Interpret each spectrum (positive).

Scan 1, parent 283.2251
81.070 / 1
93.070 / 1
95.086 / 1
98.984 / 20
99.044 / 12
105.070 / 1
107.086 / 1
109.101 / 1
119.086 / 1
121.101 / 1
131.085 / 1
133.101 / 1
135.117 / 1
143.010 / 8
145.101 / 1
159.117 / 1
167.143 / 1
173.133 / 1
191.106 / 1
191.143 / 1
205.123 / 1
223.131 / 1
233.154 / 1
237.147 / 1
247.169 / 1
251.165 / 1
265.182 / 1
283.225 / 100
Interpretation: Fragments with one fitting formula: 135.117 C10H15+, 107.086 C8H11+, 99.044 C5H7O2+. No confident formula. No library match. Retention time: 498 s.

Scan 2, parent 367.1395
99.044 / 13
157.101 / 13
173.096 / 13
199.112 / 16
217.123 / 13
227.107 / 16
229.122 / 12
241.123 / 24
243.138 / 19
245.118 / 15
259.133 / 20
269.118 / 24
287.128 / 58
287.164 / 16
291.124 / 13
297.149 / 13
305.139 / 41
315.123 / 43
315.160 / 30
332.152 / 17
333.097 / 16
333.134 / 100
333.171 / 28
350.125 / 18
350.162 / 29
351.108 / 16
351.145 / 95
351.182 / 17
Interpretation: Tentative composition C18H23O8+. May be an in-source fragment. Retention time: 286 s.
Peak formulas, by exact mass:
  m/z 351.108 C17H19O8+ (CH4 lost)
  m/z 333.097 C17H17O7+ (CH6O lost)
  m/z 305.139 C17H21O5+ (CH2O3 lost)
  m/z 291.124 C16H19O5+ (C2H4O3 lost)
  m/z 287.128 C17H19O4+ (CH4O4 lost)
  m/z 269.118 C17H17O3+ (CH6O5 lost)
  m/z 259.133 C16H19O3+
  m/z 245.118 C15H17O3+
  m/z 243.138 C16H19O2+
  m/z 241.123 C16H17O2+
  m/z 229.122 C15H17O2+
  m/z 227.107 C15H15O2+
  m/z 217.123 C14H17O2+
  m/z 199.112 C14H15O+
  m/z 173.096 C12H13O+
  m/z 157.101 C12H13+
  m/z 99.044 C5H7O2+

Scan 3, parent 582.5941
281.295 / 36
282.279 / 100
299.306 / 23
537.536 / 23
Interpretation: Likely formula C36H72N2O2 ([M+NH4]+, ion C36H76N3O2+). Retention time: 642 s.
Peak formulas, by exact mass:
  m/z 537.536 C34H69N2O2+ (C2H7N lost)
  m/z 299.306 C18H39N2O+
  m/z 282.279 C18H36NO+
  m/z 281.295 C18H37N2+
Chance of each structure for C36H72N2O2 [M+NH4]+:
  N-[2-(hexadecanoylamino)ethyl]octadecanamide, CCCCCCCCCCCCCCCCCC(=O)NCCNC(=O)CCCCCCCCCCCCCCC (0.62)
  not listed (0.38)

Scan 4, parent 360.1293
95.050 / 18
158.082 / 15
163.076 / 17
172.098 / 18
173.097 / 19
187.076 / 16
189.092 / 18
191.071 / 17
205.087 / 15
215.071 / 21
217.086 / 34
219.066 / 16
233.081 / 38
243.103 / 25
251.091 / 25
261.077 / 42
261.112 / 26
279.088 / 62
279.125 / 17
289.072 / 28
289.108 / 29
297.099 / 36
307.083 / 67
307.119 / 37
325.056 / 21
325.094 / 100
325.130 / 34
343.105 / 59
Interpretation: Likely formula C15H18O9 ([M+NH4]+, ion C15H22NO9+). Retention time: 87 s.

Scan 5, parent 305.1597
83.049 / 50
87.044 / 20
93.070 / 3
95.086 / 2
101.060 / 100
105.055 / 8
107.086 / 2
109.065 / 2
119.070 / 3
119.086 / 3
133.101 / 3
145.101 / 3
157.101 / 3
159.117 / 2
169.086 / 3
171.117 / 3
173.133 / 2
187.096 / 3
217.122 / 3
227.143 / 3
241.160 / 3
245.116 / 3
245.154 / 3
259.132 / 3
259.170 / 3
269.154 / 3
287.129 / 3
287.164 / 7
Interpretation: Likely formula C14H24O7 ([M+H]+, ion C14H25O7+). Retention time: 403 s.
Peak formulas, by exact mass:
  m/z 105.055 C4H9O3+
  m/z 101.060 C5H9O2+
  m/z 87.044 C4H7O2+
  m/z 83.049 C5H7O+

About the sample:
Source given for the study: environmental samples
Acquired on: Q Exactive
Study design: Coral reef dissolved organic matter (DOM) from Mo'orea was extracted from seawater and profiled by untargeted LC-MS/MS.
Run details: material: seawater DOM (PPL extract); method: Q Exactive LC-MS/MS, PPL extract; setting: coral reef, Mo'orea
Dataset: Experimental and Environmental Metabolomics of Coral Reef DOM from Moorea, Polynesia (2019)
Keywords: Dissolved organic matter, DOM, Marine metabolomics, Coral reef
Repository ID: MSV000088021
